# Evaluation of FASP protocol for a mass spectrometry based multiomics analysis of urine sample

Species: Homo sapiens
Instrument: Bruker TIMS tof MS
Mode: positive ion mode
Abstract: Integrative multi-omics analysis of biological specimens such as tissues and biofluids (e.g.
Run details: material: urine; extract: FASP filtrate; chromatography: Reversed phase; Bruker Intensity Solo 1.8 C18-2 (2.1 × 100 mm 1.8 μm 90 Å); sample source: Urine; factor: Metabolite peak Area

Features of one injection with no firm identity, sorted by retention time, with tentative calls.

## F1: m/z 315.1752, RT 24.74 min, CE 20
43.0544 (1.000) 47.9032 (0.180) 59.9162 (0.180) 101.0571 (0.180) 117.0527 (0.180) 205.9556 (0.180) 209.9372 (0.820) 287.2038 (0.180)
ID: Fragments with one fitting formula: 117.0527 C5H9O3+, 43.0544 C3H7+.

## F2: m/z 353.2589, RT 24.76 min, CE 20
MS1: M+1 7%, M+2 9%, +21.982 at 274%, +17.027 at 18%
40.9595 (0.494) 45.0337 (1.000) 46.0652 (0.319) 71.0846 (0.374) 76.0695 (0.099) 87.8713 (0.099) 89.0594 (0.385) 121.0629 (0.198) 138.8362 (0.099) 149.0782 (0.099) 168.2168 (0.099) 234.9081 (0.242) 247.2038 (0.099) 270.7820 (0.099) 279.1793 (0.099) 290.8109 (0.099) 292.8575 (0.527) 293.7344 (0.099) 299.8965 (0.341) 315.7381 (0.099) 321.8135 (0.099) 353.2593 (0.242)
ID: Fragments with one fitting formula: 89.0594 C4H9O2+, 71.0846 C5H11+, 46.0652 C2H8N+, 45.0337 C2H5O+. Commonly read as 89.0594 (polyethylene glycol unit), though other structures fit.

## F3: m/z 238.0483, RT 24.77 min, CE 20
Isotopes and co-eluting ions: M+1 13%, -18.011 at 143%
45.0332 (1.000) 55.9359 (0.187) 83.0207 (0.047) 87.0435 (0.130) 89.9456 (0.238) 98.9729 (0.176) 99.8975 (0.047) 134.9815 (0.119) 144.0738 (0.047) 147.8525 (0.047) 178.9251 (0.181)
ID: Fragments with one fitting formula: 87.0435 C4H7O2+, 45.0332 C2H5O+.

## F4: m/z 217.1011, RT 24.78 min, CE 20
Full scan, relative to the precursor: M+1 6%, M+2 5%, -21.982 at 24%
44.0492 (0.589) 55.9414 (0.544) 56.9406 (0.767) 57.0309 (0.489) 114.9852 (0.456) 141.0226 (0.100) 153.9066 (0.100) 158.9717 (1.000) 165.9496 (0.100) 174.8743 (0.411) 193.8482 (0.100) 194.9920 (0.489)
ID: Reads as inorganic or metal-containing ion. This scan alone may not settle the call. Estimated probability 0.78.

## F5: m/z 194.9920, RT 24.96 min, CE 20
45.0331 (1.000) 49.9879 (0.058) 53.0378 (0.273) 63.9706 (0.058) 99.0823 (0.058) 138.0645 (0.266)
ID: Formula candidates: C9H7OS2+ (55% of fragment height). The spectrum may be mixed.

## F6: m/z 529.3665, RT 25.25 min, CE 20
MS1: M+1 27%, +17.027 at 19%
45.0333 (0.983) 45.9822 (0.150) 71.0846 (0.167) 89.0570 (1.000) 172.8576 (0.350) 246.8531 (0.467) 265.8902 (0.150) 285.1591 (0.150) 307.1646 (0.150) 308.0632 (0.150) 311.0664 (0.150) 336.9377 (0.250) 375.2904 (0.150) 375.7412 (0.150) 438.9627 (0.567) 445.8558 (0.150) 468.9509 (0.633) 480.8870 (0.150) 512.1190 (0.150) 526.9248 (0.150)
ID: Fragments with one fitting formula: 71.0846 C5H11+, 45.0333 C2H5O+.

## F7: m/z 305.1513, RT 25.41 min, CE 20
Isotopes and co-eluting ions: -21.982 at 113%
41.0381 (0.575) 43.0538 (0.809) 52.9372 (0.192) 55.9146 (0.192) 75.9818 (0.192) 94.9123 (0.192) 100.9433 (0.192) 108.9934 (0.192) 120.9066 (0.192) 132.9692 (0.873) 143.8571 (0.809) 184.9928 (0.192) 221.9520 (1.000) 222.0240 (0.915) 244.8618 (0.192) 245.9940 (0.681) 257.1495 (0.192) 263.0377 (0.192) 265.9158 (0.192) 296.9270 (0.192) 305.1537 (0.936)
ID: Ion formula probably C12H26NaO7+. Another ion of the same compound would help confirm this. Much of the strong signal is not assigned to this ion.

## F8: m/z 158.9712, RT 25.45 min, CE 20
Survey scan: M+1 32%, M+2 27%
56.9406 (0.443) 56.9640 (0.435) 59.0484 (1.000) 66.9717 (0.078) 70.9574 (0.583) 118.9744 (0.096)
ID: Reads as inorganic or metal-containing ion. This scan alone may not settle the call. Estimated probability 0.78.

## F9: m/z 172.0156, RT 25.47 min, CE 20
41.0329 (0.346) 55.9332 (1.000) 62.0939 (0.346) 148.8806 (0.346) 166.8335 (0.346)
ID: Reads as inorganic or metal-containing ion. Estimated probability 0.65.

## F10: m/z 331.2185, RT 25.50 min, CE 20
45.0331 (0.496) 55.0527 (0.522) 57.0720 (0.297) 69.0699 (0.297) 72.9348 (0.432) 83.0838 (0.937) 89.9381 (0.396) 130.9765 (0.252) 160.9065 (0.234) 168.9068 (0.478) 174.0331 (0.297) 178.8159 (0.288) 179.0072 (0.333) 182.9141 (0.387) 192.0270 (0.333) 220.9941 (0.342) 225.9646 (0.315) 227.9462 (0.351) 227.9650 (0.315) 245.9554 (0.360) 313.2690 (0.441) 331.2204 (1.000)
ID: Fragments with one fitting formula: 83.0838 C6H11+, 69.0699 C5H9+, 55.0527 C4H7+, 45.0331 C2H5O+.

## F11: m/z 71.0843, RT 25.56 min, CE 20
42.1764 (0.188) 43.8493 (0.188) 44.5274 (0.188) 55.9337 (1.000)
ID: Ion formula probably C5H11+. Possibly formed in the source. Much of the strong signal is not assigned to this ion.

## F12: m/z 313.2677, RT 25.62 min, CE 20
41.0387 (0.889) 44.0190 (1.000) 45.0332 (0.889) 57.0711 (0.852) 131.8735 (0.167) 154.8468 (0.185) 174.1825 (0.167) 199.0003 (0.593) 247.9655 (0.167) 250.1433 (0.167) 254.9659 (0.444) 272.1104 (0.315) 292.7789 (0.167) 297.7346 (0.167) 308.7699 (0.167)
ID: Ion formula probably C19H37O3+. This scan alone may not settle the call. Much of the strong signal is not assigned to this ion.

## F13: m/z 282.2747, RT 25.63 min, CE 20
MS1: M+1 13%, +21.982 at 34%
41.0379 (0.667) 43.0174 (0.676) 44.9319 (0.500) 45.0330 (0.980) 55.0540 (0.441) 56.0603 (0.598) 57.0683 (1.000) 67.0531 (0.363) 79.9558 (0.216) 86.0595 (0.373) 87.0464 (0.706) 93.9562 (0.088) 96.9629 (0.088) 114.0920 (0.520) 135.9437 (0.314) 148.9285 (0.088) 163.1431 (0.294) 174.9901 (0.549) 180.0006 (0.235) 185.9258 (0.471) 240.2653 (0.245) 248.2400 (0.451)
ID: Composition C18H36NO+; not identified further. This scan alone may not settle the call. Estimated probability 0.91.
Peak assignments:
  m/z 41.0379 C3H5+
  m/z 43.0174 C2H3O+
  m/z 45.0330 C2H5O+
  m/z 55.0540 C4H7+
  m/z 57.0683 C4H9+
  m/z 67.0531 C5H7+
  m/z 86.0595 C4H8NO+
  m/z 114.0920 C6H12NO+
  m/z 240.2653 C16H34N+ (C2H2O lost)

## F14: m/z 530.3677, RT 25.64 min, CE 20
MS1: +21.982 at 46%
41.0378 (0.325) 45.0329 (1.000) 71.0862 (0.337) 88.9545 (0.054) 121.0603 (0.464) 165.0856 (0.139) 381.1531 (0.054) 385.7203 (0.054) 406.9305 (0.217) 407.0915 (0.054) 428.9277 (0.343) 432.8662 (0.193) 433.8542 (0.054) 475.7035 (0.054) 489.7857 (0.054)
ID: Fragments with one fitting formula: 71.0862 C5H11+, 45.0329 C2H5O+, 41.0378 C3H5+.

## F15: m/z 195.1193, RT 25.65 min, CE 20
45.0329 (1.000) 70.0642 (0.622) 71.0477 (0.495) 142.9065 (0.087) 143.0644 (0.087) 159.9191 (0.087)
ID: Fragments with one fitting formula: 70.0642 C4H8N+. Commonly read as 70.0642 (proline immonium), though other structures fit. The spectrum may be mixed.
